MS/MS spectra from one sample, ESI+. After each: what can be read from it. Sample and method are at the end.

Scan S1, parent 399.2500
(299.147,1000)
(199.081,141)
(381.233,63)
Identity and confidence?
The ion is C18H40O7P+. This scan alone may not settle the call. Much of the strong signal is not assigned to this ion. RT = 444 s

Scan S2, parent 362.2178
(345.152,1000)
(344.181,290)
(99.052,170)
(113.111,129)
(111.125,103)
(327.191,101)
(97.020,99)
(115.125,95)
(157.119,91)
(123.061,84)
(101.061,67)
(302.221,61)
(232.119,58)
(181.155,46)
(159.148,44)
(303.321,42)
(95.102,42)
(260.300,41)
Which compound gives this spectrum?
The ion is C17H32NO7+. This scan alone may not settle the call. RT = 446 s

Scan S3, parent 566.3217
(507.307,1000) = C26H47NNaO5P+•
(548.444,54)
What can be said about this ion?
Tentative composition C28H50NNaO7P+. This ion alone may not settle the call. Confidence 0.60. RT = 410 s

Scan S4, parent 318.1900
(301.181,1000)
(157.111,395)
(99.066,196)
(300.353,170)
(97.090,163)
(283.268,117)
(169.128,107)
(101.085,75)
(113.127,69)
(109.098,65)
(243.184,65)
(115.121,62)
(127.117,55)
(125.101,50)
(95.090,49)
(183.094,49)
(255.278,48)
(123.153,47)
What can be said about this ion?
The ion is C15H28NO6+. This scan alone may not settle the call. Much of the strong signal is not assigned to this ion. RT = 405 s

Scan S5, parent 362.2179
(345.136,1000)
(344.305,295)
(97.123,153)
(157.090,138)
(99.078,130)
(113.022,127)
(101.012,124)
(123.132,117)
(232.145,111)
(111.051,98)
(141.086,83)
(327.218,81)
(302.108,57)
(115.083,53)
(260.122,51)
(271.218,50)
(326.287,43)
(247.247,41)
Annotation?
The ion is C17H32NO7+. This scan alone may not settle the call. RT = 390 s

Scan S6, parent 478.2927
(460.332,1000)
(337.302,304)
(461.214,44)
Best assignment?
The ion is C23H45NO7P+. This scan alone may not settle the call. Much of the strong signal is not assigned to this ion. RT = 432 s

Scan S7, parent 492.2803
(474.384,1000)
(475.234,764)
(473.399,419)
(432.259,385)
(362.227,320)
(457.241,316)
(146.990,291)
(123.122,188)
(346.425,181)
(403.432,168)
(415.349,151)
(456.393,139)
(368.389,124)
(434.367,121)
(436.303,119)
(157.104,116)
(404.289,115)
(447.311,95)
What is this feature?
The ion is C23H42NO10+. This scan alone may not settle the call. RT = 447 s

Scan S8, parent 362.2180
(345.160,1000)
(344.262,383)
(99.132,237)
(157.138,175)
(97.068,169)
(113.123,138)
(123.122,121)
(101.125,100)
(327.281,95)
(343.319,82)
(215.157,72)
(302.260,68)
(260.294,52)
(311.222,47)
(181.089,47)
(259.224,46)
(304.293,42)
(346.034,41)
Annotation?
The ion is C17H32NO7+. This scan alone may not settle the call. RT = 425 s

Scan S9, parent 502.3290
(502.331,1000) = C26H49NO6P+ precursor
(443.258,154) = C23H40O6P+ loss of C3H9N
(163.016,45) = C5H8O4P+
(125.000,25) = C2H6O4P+
(444.261,23)
(181.027,20) = C5H10O5P+
(361.275,11) = C23H37O3+
(184.074,11) = C5H15NO4P+
Annotation?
Tentative composition C26H49NO6P+. Confidence 0.88. RT = 413 s

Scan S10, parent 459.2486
(459.249,1000) = C21H41NaO7P+ precursor
(146.982,245) = C2H5NaO4P+
(313.275,187) = C19H37O3+
(415.223,34)
What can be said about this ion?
Tentatively C=COP(=O)(O)OCC(O)COC(=O)CCCCCCCCCCCCCCC or a related isomer (C21H41O7P, [M+Na]+). Class: Glycerophospholipids. Confidence 0.51. RT = 455 s.
Structure candidates for C21H41O7P [M+Na]+, most likely first: 25% C=COP(=O)(O)OCC(O)COC(=O)CCCCCCCCCCCCCCC; 10% CCCCCCCCCCCCCCCC(=O)OCC(O)COP1(=O)OCCO1 (in silico); 65% not listed

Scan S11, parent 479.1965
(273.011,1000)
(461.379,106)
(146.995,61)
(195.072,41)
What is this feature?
Tentative composition C21H37O8P2+. This scan alone may not settle the call. Much of the strong signal is not assigned to this ion. RT = 401 s

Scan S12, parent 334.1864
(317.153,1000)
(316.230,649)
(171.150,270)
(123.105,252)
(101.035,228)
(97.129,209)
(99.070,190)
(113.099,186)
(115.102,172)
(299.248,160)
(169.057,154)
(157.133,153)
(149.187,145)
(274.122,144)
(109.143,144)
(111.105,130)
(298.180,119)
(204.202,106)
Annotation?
Tentative composition C15H28NO7+. This scan alone may not settle the call. RT = 391 s

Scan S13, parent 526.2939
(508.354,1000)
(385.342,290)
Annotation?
Tentative composition C30H36N7O2+. This scan alone may not settle the call. Much of the strong signal is not assigned to this ion. RT = 407 s

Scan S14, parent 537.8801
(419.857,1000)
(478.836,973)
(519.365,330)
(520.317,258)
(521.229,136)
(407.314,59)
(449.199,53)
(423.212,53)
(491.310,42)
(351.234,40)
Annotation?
Reads as inorganic or metal-containing ion. This scan alone may not settle the call. Confidence 0.75. RT = 436 s

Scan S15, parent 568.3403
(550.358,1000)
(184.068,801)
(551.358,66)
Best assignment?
Tentative composition C30H51NO7P+. Much of the strong signal is not assigned to this ion. RT = 388 s

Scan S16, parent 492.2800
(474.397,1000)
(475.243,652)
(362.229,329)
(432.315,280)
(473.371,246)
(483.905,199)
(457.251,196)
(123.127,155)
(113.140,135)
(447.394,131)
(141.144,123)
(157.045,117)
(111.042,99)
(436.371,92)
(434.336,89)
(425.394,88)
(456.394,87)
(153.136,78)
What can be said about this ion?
Tentative composition C23H42NO10+. This scan alone may not settle the call. RT = 402 s

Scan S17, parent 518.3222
(146.982,1000) = C2H5NaO4P+
(459.250,938) = C21H41NaO7P+ loss of C3H9N
(313.275,711) = C19H37O3+
(518.323,202) = C24H50NNaO7P+ precursor
Identity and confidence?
Tentatively the lipid LPC 16:0 (C24H50NO7P, [M+Na]+). Confidence 0.64. RT = 438 s

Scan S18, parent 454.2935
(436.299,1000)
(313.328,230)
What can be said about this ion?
Tentative composition C21H45NO7P+. Much of the strong signal is not assigned to this ion. RT = 472 s

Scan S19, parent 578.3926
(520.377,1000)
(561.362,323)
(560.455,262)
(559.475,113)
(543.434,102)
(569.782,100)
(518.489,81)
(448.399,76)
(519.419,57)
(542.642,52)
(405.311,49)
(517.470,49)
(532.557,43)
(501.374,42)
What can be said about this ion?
Not annotated. RT = 418 s

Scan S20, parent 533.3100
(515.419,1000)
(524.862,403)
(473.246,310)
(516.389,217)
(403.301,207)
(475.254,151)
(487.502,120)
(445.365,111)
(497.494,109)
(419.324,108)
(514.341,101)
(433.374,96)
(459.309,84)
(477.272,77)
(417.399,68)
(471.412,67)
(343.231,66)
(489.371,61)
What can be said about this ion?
Tentative composition C30H45O8+. This scan alone may not settle the call. RT = 430 s

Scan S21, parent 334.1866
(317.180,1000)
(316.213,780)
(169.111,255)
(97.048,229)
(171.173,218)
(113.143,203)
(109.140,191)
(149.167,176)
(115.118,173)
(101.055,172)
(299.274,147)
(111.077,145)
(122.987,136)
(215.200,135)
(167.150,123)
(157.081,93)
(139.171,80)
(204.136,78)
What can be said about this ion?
Tentative composition C15H28NO7+. This scan alone may not settle the call. RT = 441 s

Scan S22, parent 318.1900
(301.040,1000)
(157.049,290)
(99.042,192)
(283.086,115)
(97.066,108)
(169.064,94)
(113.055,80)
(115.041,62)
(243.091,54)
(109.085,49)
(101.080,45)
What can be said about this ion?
The ion is C15H28NO6+. This scan alone may not settle the call. RT = 442 s

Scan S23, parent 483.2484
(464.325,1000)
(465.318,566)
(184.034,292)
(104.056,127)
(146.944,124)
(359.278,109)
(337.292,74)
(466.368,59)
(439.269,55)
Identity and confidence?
Tentative composition C23H41NaO7P+. This ion alone may not settle the call. RT = 416 s

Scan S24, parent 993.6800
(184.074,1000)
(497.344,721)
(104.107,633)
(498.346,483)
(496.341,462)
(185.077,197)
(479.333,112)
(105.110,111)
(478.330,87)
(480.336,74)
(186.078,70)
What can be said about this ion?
Tentative composition C48H101N2O14P2+. What was isolated is the M+2 isotope of that ion. Confidence 0.76. RT = 456 s

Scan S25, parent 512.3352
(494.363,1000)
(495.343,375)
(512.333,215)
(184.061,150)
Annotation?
The ion is C24H51NO8P+. This scan alone may not settle the call. Much of the strong signal is not assigned to this ion. RT = 405 s

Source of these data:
Sample origin: Homo sapiens
Mass spectrometer: LTQ Velos ETD
This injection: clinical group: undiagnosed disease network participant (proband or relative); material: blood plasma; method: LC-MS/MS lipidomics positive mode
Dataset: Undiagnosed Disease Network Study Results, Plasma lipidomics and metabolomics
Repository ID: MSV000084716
